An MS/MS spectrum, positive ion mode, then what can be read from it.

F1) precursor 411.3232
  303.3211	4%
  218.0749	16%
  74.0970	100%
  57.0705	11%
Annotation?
Low-mass fragments fit 74.0970 C4H12N+, 57.0705 C4H9+. No formula scored well. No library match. RT 8.3 min.

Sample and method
Source given for the study: environmental samples
MS platform: Q Exactive
Sample: material: seawater dissolved organic matter (PPL extract); method: LC-MS/MS positive mode, Q Exactive; setting: CTD cast seawater
Study: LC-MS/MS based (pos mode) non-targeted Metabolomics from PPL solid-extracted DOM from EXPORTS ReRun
